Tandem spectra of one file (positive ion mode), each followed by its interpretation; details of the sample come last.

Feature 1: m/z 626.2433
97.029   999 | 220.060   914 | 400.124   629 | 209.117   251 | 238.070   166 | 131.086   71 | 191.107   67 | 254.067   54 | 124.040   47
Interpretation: Tentative formulas, best first: C29H40NO14+ 0.69. If right, neutral C29H36O14, [M+NH4]+. If C29H40NO14+: fragments: 400.124 C17H22NO10+, 254.067 C11H12NO6+, 238.070 C11H12NO5+, 220.060 C11H10NO4+, 209.117 C12H17O3+, 191.107 C12H15O2+, 131.086 C10H11+, 97.029 C5H5O2+. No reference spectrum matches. RT = 4.4 min

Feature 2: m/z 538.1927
97.029   999 = C5H5O2+ | 220.060   835 = C11H10NO4+ | 400.123   351 = C17H22NO10+ (loss of C8H10O2) | 238.071   106 = C11H12NO5+ | 254.066   47 = C11H12NO6+ | 124.039   40 = C6H6NO2+
Interpretation: Tentatively O=C(OCC1(O)COC(OC2C(Oc3ccc(CCO)cc3)OC(CO)C(O)C2O)C1O)c1cccnc1 or a related isomer (C25H31NO12, [M+H]+). Estimated probability 0.56. RT = 4.1 min.
Chance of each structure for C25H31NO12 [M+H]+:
O=C(OCC1(O)COC(OC2C(Oc3ccc(CCO)cc3)OC(CO)C(O)C2O)C1O)c1cccnc1, p=56%
O=C(OCC1(O)COC(OC2C(Oc3ccc(CCO)cc3)OC(CO)C(O)C2O)C1O)c1ccccn1, p=8%
none of these, p=36%

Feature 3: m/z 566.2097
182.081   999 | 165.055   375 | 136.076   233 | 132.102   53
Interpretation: By mass alone: 132.102 C6H14NO2+. No formula scored well. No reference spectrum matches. RT = 1.9 min

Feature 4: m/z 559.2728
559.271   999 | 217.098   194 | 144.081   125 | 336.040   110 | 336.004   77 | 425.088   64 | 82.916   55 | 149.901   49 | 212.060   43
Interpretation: Ion formula C25H44NaO12+; adduct and structure open. This ion alone may not settle the call. RT = 3.9 min

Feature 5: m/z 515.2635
269.126   999 | 210.052   512 = C11H9NNaO2+ | 182.058   103 = C10H9NNaO+
Interpretation: Tentative composition C28H36N4NaO4+. Estimated probability 0.53. RT = 3.7 min

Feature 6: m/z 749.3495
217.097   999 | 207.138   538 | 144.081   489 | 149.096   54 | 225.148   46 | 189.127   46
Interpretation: By mass alone: 144.081 C10H10N+. Tentative formulas, best first: C37H53N2O14+ 0.14. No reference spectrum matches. RT = 3.9 min

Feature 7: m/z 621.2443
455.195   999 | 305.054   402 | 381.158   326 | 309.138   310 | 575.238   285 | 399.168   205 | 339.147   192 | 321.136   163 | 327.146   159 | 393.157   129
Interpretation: Neutral losses: CH2O2 to 575.238. Tentative formulas, best first: C33H37N2O10+ 0.22. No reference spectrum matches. RT = 3.9 min

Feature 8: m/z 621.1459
303.050   999 = C15H11O7+ | 241.086   210 = C15H13O3+ | 139.039   202 = C7H7O3+ | 297.148   102 = C19H21O3+ | 83.050   96 = C5H7O+ | 127.039   73 = C6H7O3+ | 97.029   61 = C5H5O2+ | 157.049   57 = C7H9O4+ | 336.037   52 | 255.087   44 = C12H15O6+
Interpretation: Ion C28H29O16+, likely [M+H]+ of C28H28O16; structure open. Estimated probability 0.89. RT = 4.3 min

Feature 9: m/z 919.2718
287.055   999 = C15H11O6+ | 329.065   533 = C17H13O7+ | 415.101   444 = C21H19O9+ | 397.090   384 | 433.111   337 = C21H21O10+ | 85.029   178 = C4H5O2+ | 299.054   168 = C16H11O6+ | 111.044   145 = C6H7O2+ | 595.166   133 = C27H31O15+ | 83.050   115 = C5H7O+
Interpretation: Tentatively CC1OC(Oc2cc(O)c3c(=O)c(OC4OC(CO)C(O)C(O)C4OC4OC(CO)C(O)C(O)C4OC4OC(CO)C(O)C(O)C4O)c(-c4ccc(O)cc4)oc3c2)C(O)C(O)C1O or a related isomer (C39H50O25, [M+H]+). Estimated probability 0.53. RT = 4.5 min.
Chance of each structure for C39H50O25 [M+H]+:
CC1OC(Oc2c(-c3ccc(O)cc3)oc3cc(OC4OC(CO)C(O)C(O)C4OC4OC(CO)C(O)C(O)C4O)cc(O)c3c2=O)C(OC2OC(CO)C(O)C(O)C2O)C(O)C1O, p=7%
CC1OC(Oc2cc(O)c3c(=O)c(OC4OC(CO)C(O)C(O)C4OC4OC(CO)C(O)C(O)C4OC4OC(CO)C(O)C(O)C4O)c(-c4ccc(O)cc4)oc3c2)C(O)C(O)C1O, p=6%
CC1OC(OCC2OC(Oc3c(-c4ccc(O)cc4)oc4cc(O)cc(O)c4c3=O)C(O)C(O)C2O)C(O)C(O)C1OC1OC(CO)C(OC2OC(CO)C(O)C(O)C2O)C(O)C1O (in silico), p=4%
none of these, p=83%

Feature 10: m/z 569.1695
569.169   999 = C20H34NaO17+ precursor | 305.084   122 = C10H18NaO9+ | 336.194   102 | 288.088   43 | 336.230   37 | 225.211   31 | 216.980   30
Interpretation: Tentative composition C20H34NaO17+. This ion alone may not settle the call. Estimated probability 0.51. RT = 1.9 min

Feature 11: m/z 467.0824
153.018   999 = C7H5O4+ | 305.136   168
Interpretation: Ion C20H19O13+, likely [M+H-H2O]+ of C20H20O14; structure open. Estimated probability 0.87. RT = 2.0 min.
Chance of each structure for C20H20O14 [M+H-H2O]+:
O=C(OCC1OC(OC(=O)c2cc(O)c(O)c(O)c2)C(O)C(O)C1O)c1cc(O)c(O)c(O)c1, p=30%
Hamamelitannin, O=C(OCC1OC(O)C(O)(COC(=O)c2cc(O)c(O)c(O)c2)C1O)c1cc(O)c(O)c(O)c1, p=4%
none of these, p=66%

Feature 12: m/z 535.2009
535.199   999 = C21H36NaO14+ precursor | 355.136   572 = C15H24NaO8+ (loss of C6H12O6) | 373.146   377 = C15H26NaO9+ (loss of C6H10O5) | 335.975   76 | 336.014   68 | 305.092   60 | 337.033   40 | 227.164   39 = C13H23O3+ | 149.010   33 | 74.957   33
Interpretation: Tentative composition C21H36NaO14+. Estimated probability 0.73. RT = 4.3 min

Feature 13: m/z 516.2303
222.135   999 | 516.231   217 = C21H34N5O10+ precursor | 354.177   127 | 336.078   40 = C9H14N5O9+ (loss of C12H20O)
Interpretation: Tentative composition C21H34N5O10+. Estimated probability 0.80. RT = 3.3 min.
Chance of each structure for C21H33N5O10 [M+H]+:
CC(CCNc1ncnc2c1ncn2C1OC(CO)C(O)C1O)COC1OC(CO)C(O)C(O)C1O, p=20%
CC(CO)CCNc1ncnc2c1ncn2C1OC(CO)C(O)C1OC1OC(CO)C(O)C(O)C1O (in silico), p=5%
none of these, p=75%

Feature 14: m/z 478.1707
478.171   999 = C23H28NO10+ precursor | 432.165   728 = C22H26NO8+ (loss of CH2O2) | 316.118   599 = C17H18NO5+ (loss of C6H10O5) | 270.112   333 = C16H16NO3+ | 132.102   245 = C6H14NO2+ | 316.054   156 | 298.106   109 = C14H18O7+• | 182.081   105 = C9H12NO3+ | 460.164   88 | 86.097   79 = C5H12N+
Interpretation: Tentative composition C23H28NO10+. Estimated probability 0.85. RT = 1.9 min

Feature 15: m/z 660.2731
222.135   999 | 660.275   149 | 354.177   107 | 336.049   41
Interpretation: Tentative composition C27H42N5O14+. Estimated probability 0.55. RT = 3.6 min

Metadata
Species: Stylosanthes biflora
MS platform: Orbitrap Fusion
Setting: botanical garden, adult live plants
Data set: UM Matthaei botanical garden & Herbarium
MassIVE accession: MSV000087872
